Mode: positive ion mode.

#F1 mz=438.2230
57.071 1
70.066 4
71.050 1
95.049 2
107.086 3
133.101 3
150.066 1
178.097 1
180.076 20 C8H10N3O2+
192.076 1
193.084 1
194.093 1
198.086 6 C8H12N3O3+
206.092 36 C10H12N3O2+
222.088 5 C10H12N3O3+
224.102 19 C10H14N3O3+
234.087 6 C11H12N3O3+
238.081 2
239.090 2
252.097 100 C11H14N3O4+
268.092 3
270.108 28 C11H16N3O5+
288.118 9 C11H18N3O6+
302.186 3
306.181 1
330.180 2
348.192 1
356.196 3
372.192 3
384.191 1
402.202 7 C21H28N3O5+ loss of 2 H2O
420.211 12
438.223 53 C21H32N3O7+ precursor
Tentative composition C21H32N3O7+. Estimated probability 0.51. tR 237 s.

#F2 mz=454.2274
57.071 56 C4H9+
65.909 4
69.034 7 C4H5O+
83.032 4
85.029 5 C4H5O2+
85.065 28 C5H9O+
87.044 11 C4H7O2+
97.029 14 C5H5O2+
115.039 33 C5H7O3+
133.050 43 C5H9O4+
136.061 5
143.107 100 C8H15O2+
189.112 7 C9H17O4+
193.194 4
257.137 4
286.103 9
337.340 8
337.374 7
Tentative composition C19H36NO11+. This scan alone may not settle the call. Estimated probability 0.66. tR 239 s.
Possible structures for C19H32O11 [M+NH4]+ (probability): CC(=O)CCC=C(C)COC1OC(COC2OCC(O)(CO)C2O)C(O)C(O)C1O (in silico) 0.10; not listed 0.90

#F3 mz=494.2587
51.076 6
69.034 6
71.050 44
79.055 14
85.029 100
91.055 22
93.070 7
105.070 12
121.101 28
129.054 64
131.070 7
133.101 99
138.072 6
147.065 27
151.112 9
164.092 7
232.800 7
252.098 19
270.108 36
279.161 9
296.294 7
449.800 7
By mass alone: 164.092 C6H14NO4+, 151.112 C10H15O+, 147.065 C6H11O4+, 133.101 C10H13+, 131.070 C6H11O3+, 129.054 C6H9O3+, 121.101 C9H13+, 105.070 C8H9+, 93.070 C7H9+, 79.055 C6H7+, 69.034 C4H5O+. tR 241 s.

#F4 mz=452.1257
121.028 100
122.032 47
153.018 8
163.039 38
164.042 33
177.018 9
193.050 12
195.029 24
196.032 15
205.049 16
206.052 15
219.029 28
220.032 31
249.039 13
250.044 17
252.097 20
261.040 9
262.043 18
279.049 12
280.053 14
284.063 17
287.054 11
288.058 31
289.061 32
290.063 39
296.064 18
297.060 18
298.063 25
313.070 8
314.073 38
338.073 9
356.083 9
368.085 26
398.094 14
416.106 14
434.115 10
Likely calcium adduct ion: CaC16H30NO9S+. Estimated probability 0.60. tR 242 s.

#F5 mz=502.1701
53.908 5
59.959 5
151.148 6 C11H19+
335.092 8 C20H15O5+
335.807 6
364.116 7
375.989 12
382.128 13 C21H20NO6+
389.103 11
406.127 15 C20H22O9+•
431.113 9 C25H19O7+ loss of H9NO3
448.141 6
449.123 26 C25H21O8+ loss of 2 H2O + NH3
466.152 34
467.134 15 C25H23O9+ loss of H2O + NH3
484.160 100 C25H26NO9+ loss of H2O
502.171 24 C25H28NO10+ precursor
C25H28NO10+; most likely C25H27NO10 as [M+H]+. No structure assigned. Estimated probability 0.81. tR 253 s.

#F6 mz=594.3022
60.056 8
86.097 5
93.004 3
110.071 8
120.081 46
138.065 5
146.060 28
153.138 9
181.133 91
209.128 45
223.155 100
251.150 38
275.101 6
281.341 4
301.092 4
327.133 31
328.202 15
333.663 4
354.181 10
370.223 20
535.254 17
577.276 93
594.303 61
Tentative composition C27H46NO13+. The selected precursor is its M+2 isotope peak. tR 256 s.

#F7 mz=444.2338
70.066 3
71.050 1
150.066 1
178.060 2
178.098 1
194.093 2
204.076 1
206.092 36 C10H12N3O2+
222.087 12 C10H12N3O3+
224.103 17 C10H14N3O3+
234.087 7 C11H12N3O3+
252.097 100 C11H14N3O4+
270.108 45 C11H16N3O5+
426.220 3
444.234 9 C20H34N3O8+ precursor
C20H34N3O8+; most likely C20H33N3O8 as [M+H]+. No structure assigned. Estimated probability 0.71. tR 258 s.

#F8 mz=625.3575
97.065 2
109.065 4 C7H9O+
115.075 6 C6H11O2+
120.937 2
163.119 2
167.107 6 C10H15O2+
169.160 2
173.132 2
190.195 2
283.169 3
301.073 3
301.181 7
319.190 100 C19H27O4+
331.225 4
337.361 4
337.395 3
445.294 5 C27H41O5+
463.304 42 C27H43O6+
576.284 2
625.351 13 C33H53O11+ precursor
C33H53O11+; most likely C33H52O11 as [M+H]+. No structure assigned. Class: Steroids and steroid derivatives. Estimated probability 0.84. tR 259 s.

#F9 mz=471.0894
57.034 1
59.091 1
121.028 3 C7H5O2+
122.032 2
139.039 1
185.042 12 C6H10NaO5+
208.897 1
265.070 1
266.074 1
276.978 1
309.036 41 C15H10NaO6+
372.014 1
413.403 1
471.089 100 C21H20NaO11+ precursor
C21H20NaO11+; most likely C21H20O11 as [M+Na]+. No structure assigned. Estimated probability 0.82. tR 262 s.
Possible structures for C21H20O11 [M+Na]+ (probability): Maritimetin-6-O-glucoside, O=C1C(=Cc2ccc(O)c(O)c2)Oc2c1ccc(OC1OC(CO)C(O)C(O)C1O)c2O 0.16; O=C1C(=Cc2ccc(O)c(O)c2)Oc2cc(O)cc(OC3OC(CO)C(O)C(O)C3O)c21 0.03; not listed 0.81

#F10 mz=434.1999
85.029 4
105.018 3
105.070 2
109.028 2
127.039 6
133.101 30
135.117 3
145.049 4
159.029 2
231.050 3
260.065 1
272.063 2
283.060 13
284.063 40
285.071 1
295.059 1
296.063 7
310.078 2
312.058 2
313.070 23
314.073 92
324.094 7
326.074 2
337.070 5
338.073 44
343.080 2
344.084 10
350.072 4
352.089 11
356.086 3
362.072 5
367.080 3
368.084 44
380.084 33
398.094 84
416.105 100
The ion is C17H33NNaO10+. Another ion of the same compound would help confirm this. Much of the strong signal is not assigned to this ion. tR 264 s.

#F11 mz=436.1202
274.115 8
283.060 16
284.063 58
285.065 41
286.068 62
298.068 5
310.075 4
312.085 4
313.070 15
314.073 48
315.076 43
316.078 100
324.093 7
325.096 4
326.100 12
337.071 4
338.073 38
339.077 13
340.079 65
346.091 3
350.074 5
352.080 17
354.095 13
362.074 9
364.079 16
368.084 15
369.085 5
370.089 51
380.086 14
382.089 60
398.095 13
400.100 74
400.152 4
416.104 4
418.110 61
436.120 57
Likely iron adduct ion: FeC17H32O7S+. Estimated probability 0.73. tR 266 s.

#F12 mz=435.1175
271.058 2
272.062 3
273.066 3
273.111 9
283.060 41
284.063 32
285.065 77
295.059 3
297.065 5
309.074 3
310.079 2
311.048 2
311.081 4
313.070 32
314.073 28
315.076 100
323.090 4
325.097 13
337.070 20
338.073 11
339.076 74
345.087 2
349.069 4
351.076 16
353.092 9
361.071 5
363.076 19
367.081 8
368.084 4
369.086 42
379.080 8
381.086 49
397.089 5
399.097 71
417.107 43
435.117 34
Mass differences fit H2O to 417.107, 2 H2O to 399.097, 3 H2O to 381.086. Candidate ion formulas, none certain: C15H23N4O9S+ (100% of fragment height); C23H19N2O7+ (92% of fragment height). The first would be C15H22N4O9S as [M+H]+. Assuming C15H23N4O9S+: fragment formulas: 417.107 C15H21N4O8S+, 399.097 C15H19N4O7S+, 381.086 C15H17N4O6S+, 379.080 C13H19N2O9S+, 369.086 C14H17N4O6S+, 367.081 C12H19N2O9S+, 363.076 C15H15N4O5S+, 361.071 C13H17N2O8S+, 353.092 C14H17N4O5S+, 351.076 C14H15N4O5S+, 349.069 C12H17N2O8S+, 339.076 C13H15N4O5S+, 337.070 C11H17N2O8S+, 325.097 C13H17N4O4S+, 315.076 C11H15N4O5S+, 313.070 C9H17N2O8S+, 311.081 C12H15N4O4S+, 297.065 C11H13N4O4S+, 285.065 C10H13N4O4S+, 283.060 C8H15N2O7S+. tR 267 s.

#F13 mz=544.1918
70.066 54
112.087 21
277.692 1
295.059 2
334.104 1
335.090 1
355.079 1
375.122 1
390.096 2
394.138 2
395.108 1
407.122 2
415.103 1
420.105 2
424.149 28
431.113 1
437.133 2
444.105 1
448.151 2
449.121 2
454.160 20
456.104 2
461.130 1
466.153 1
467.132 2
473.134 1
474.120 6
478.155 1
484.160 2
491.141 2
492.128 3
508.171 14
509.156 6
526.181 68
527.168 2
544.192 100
Mass differences fit H2O to 526.181, 2 H2O to 508.171. By mass alone: 112.087 C5H10N3+. tR 269 s.

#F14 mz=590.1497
94.936 4
100.909 4
135.044 13 C8H7O2+
139.039 28 C7H7O3+
147.044 11 C9H7O2+
153.054 6 C8H9O3+
163.039 7 C9H7O3+
165.160 5
169.805 5
175.039 22 C10H7O3+
181.049 92 C9H9O4+
239.071 11
265.049 9 C16H9O4+
267.065 10 C16H11O4+
283.060 16 C16H11O5+
285.075 41 C16H13O5+
295.059 13
311.054 100 C17H11O6+
329.065 8 C17H13O7+
339.050 39 C18H11O7+
357.059 74 C18H13O8+
413.734 6
499.847 5
545.084 5
[M+NH4]+ of C27H24O14; best candidate, uncertain: O=C(C=CC1=CC(C(=O)O)C(c2ccc(O)c(O)c2)C(C(=O)O)C1C(=O)O)OC(Cc1ccc(O)c(O)c1)C(=O)O. Estimated probability 0.54. tR 269 s.
Possible structures for C27H24O14 [M+NH4]+ (probability): O=C(C=CC1=CC(C(=O)O)C(c2ccc(O)c(O)c2)C(C(=O)O)C1C(=O)O)OC(Cc1ccc(O)c(O)c1)C(=O)O 0.54; not listed 0.46

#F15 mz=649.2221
99.044 1
119.050 1
147.044 100 C9H7O2+
165.055 2
207.076 8 C10H11N2O3+
291.086 4 C15H15O6+
309.095 2
323.123 12 C15H19N2O6+
341.133 27 C15H21N2O7+
469.162 3
487.170 1
518.409 1
587.464 1
Tentative composition C28H38N2NaO14+. Another ion of the same compound would help confirm this. Estimated probability 0.67. tR 272 s.

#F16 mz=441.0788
155.032 3
193.120 4
201.037 2
203.052 1
243.047 17 C8H12NaO7+
245.063 4
252.096 1
271.043 1
287.037 100 C9H12NaO9+
289.052 52
309.036 37 C15H10NaO6+
397.182 11
423.161 2
441.078 49 C20H18NaO10+ precursor
Likely Juglanin, O=c1c(OC2OC(CO)C(O)C2O)c(-c2ccc(O)cc2)oc2cc(O)cc(O)c12 or a close isomer (C20H18O10, [M+Na]+). Estimated probability 0.70. tR 272 s.
Possible structures for C20H18O10 [M+Na]+ (probability): Juglanin, O=c1c(OC2OC(CO)C(O)C2O)c(-c2ccc(O)cc2)oc2cc(O)cc(O)c12 0.17; not listed 0.83

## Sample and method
Organism: Plectranthus bipinnatus
Instrument: Orbitrap Fusion
This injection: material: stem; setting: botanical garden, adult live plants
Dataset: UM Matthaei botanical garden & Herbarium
